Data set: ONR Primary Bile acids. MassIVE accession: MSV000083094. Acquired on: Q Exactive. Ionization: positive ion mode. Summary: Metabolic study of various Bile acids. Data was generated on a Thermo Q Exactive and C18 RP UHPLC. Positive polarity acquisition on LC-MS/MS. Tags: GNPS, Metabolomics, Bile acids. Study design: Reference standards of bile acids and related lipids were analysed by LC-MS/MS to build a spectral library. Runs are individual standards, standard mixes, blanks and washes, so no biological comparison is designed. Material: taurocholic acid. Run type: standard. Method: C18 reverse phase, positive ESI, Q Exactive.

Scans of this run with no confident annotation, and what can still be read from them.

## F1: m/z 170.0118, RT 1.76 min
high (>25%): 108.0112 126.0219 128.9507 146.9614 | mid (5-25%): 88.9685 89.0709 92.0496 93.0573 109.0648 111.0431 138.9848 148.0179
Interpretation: [M+H]+ of C3H7NO5S; best candidate, uncertain: 2-(carboxyamino)ethanesulfonic acid, O=C(O)NCCS(=O)(=O)O.

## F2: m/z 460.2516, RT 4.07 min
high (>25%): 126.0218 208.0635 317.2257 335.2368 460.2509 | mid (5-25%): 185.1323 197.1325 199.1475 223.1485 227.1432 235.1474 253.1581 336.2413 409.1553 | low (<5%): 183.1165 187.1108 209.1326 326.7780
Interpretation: Best ion formula, uncertain: C26H38NO4S+.
Structure candidates for C26H41NO6S [M+H-2H2O]+, most likely first: CC(CCC(=O)NCCS(=O)(=O)O)C1CCC2C3C(=O)CC4CC(O)CCC4(C)C3C=CC12C (in silico): 0.12 | none of these: 0.88
Assigned peaks: 460.2509 precursor | 335.2368 C24H31O+ | 317.2257 C24H29+ | 253.1581 C18H21O+ | 235.1474 C18H19+ | 227.1432 C16H19O+ | 223.1485 C17H19+ | 209.1326 C16H17+ | 208.0635 C7H14NO4S+ | 199.1475 C15H19+ | 197.1325 C15H17+ | 187.1108 C13H15O+ | 185.1323 C14H17+ | 183.1165 C14H15+ | 126.0218 C2H8NO3S+

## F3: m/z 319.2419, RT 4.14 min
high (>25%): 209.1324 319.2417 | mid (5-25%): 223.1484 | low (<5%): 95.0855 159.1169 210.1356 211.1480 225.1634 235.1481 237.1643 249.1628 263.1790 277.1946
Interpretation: Best ion formula, uncertain: C24H31+.
Assigned peaks: 319.2417 precursor | 277.1946 C21H25+ | 263.1790 C20H23+ | 237.1643 C18H21+ | 223.1484 C17H19+ | 211.1480 C16H19+ | 209.1324 C16H17+

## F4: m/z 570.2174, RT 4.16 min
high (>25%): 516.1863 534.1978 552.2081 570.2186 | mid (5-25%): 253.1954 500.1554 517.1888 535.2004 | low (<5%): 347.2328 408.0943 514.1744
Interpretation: Losses from the precursor: H2O to 552.2081, 2 H2O to 534.1978, 3 H2O to 516.1863. Formula: undetermined. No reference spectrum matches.

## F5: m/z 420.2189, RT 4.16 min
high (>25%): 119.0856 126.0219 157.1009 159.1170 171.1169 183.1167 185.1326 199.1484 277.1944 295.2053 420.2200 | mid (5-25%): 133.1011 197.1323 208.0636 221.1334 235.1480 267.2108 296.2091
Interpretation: Tentative formulas, best first: C23H34NO4S+ (96% of fragment height). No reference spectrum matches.

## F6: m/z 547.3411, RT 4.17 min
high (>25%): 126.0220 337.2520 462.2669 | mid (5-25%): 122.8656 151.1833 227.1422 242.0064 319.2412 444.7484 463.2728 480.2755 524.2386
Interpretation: Best ion formula, uncertain: C27H51N2O7S+. Class: Steroids and steroid derivatives.
Assigned peaks: 462.2669 C26H40NO4S+ | 227.1422 C16H19O+ | 126.0220 C2H8NO3S+

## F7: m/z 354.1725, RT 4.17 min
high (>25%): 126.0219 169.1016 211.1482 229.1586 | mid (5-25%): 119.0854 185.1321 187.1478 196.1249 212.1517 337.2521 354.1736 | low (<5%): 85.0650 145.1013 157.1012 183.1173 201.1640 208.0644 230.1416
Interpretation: Tentative formulas, best first: C18H28NO4S+ (85% of fragment height). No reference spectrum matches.

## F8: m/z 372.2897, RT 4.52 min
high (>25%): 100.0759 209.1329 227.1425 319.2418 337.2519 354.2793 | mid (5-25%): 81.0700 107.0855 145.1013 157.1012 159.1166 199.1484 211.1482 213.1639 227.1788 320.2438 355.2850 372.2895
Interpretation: Tentatively CC(CCC(N)=O)C1CCC2C3C(O)CC4CC(O)CCC4(C)C3CC(O)C12C or a related isomer (C24H41NO4, [M+H-2H2O]+). Class: Steroids and steroid derivatives.
Structure candidates for C24H41NO4 [M+H-2H2O]+, most likely first: CC(CCC(N)=O)C1CCC2C3C(O)CC4CC(O)CCC4(C)C3CC(O)C12C: 0.38 | none of these: 0.62
Assigned peaks: 372.2895 precursor | 354.2793 C24H36NO+ | 337.2519 C24H33O+ | 319.2418 C24H31+ | 227.1788 C17H23+ | 227.1425 C16H19O+ | 213.1639 C16H21+ | 211.1482 C16H19+ | 199.1484 C15H19+ | 159.1166 C12H15+ | 157.1012 C12H13+ | 145.1013 C11H13+ | 107.0855 C8H11+ | 100.0759 C5H10NO+ | 81.0700 C6H9+

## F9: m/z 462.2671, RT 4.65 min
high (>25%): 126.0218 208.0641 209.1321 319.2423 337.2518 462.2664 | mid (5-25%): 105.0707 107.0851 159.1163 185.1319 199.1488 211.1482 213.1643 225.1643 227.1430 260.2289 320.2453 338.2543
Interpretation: Best ion formula, uncertain: C26H40NO4S+.
Assigned peaks: 462.2664 precursor | 337.2518 C24H33O+ | 319.2423 C24H31+ | 227.1430 C16H19O+ | 225.1643 C17H21+ | 213.1643 C16H21+ | 211.1482 C16H19+ | 209.1321 C16H17+ | 208.0641 C7H14NO4S+ | 199.1488 C15H19+ | 185.1319 C14H17+ | 159.1163 C12H15+ | 126.0218 C2H8NO3S+ | 107.0851 C8H11+ | 105.0707 C8H9+

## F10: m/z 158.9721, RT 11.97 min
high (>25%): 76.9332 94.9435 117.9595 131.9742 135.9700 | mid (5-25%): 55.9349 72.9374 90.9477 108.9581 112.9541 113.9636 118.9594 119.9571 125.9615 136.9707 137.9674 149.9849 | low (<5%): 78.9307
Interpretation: Likely inorganic or metal-containing ion.

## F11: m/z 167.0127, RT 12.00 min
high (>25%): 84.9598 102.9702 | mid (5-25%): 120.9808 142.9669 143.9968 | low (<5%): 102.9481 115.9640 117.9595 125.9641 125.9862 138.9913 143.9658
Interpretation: Likely inorganic or metal-containing ion.

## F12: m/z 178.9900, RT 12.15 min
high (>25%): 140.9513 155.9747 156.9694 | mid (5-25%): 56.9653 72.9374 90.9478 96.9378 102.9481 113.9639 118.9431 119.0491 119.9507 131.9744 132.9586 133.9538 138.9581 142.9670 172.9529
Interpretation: Likely inorganic or metal-containing ion.
